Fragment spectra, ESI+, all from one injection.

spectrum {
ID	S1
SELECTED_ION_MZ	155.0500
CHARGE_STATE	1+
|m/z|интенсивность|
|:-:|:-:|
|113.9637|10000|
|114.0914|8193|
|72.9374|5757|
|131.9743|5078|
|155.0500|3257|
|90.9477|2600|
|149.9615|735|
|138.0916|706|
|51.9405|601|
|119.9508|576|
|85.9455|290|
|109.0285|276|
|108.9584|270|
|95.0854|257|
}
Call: Composition C6H12NaOS+; not identified further. This ion alone may not settle the call. Some main peaks are unassigned, so the spectrum may be mixed. Elutes at 59 s.

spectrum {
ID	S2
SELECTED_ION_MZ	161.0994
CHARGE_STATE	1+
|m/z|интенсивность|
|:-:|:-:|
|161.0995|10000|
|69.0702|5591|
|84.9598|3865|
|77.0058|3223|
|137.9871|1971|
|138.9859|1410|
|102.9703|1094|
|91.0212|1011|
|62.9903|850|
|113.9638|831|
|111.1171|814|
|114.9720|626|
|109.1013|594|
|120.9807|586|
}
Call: Ion C8H17OS+, likely [M+H]+ of C8H16OS; structure open. (p = 0.79). Elutes at 60 s.
Structure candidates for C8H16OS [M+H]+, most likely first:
- 1-sulfinyloctane, CCCCCCCC=S=O: 0.42
- something else: 0.58
Peak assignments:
- 161.0995 = C8H17OS+ (precursor)
- 111.1171 = C8H15+
- 109.1013 = C8H13+
- 91.0212 = C3H7OS+
- 77.0058 = C2H5OS+
- 69.0702 = C5H9+
- 62.9903 = CH3OS+

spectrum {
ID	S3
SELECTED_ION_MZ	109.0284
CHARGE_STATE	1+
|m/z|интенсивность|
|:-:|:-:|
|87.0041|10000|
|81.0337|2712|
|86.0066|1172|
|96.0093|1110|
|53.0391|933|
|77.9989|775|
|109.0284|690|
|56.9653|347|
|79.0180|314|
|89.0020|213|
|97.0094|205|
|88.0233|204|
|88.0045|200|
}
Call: Composition C6H5O2+; not identified further. Some main peaks are unassigned, so the spectrum may be mixed. Elutes at 60 s.

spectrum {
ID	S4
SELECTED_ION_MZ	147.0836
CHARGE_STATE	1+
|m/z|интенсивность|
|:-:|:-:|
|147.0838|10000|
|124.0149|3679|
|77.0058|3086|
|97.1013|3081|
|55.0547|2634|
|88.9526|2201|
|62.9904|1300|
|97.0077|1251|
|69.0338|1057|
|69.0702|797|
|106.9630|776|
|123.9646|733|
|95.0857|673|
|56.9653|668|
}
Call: Ion C7H15OS+, likely [M+H]+ of C7H14OS; structure open. (p = 0.81). Elutes at 63 s.
Peak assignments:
- 147.0838 = C7H15OS+ (precursor)
- 97.1013 = C7H13+
- 95.0857 = C7H11+
- 77.0058 = C2H5OS+
- 69.0702 = C5H9+
- 69.0338 = C4H5O+
- 62.9904 = CH3OS+
- 55.0547 = C4H7+

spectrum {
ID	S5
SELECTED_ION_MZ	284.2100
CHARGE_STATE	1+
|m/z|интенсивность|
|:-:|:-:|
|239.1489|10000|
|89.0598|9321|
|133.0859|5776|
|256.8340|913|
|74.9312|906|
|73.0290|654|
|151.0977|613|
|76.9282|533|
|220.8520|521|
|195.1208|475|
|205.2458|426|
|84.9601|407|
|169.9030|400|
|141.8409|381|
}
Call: Small ions: 73.0290 C3H5O2+. No formula scored well. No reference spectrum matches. Elutes at 63 s.

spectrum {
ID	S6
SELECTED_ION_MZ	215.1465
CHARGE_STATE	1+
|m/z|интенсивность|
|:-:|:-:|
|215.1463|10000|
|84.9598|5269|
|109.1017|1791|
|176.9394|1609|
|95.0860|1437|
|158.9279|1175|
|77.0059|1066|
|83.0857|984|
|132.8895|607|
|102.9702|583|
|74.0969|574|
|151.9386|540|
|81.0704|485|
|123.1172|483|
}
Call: Best ion formula, uncertain: C12H23OS+. The call may need more than this one scan. Elutes at 64 s.

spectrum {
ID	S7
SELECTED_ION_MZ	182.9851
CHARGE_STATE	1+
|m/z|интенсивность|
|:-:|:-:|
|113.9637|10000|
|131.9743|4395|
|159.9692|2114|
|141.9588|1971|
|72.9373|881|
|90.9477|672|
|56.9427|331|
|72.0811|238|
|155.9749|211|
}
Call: Reads as inorganic or metal-containing ion. (p = 0.80). Elutes at 64 s.

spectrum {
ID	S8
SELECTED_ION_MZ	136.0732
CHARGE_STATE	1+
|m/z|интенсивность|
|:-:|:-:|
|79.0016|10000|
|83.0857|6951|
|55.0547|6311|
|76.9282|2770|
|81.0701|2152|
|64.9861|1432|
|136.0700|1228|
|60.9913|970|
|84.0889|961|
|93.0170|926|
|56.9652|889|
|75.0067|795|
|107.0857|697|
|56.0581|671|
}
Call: Composition C6H11NNaO+; not identified further. This ion alone may not settle the call. (p = 0.98). Elutes at 65 s.
Peak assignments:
- 83.0857 = C6H11+
- 81.0701 = C6H9+
- 55.0547 = C4H7+

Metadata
Source given for the study: environmental samples
Acquired on: Q Exactive
Preparation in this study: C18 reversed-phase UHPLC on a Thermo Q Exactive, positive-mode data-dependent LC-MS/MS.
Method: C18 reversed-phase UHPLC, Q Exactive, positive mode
Study: EMP 500 Metabolomics
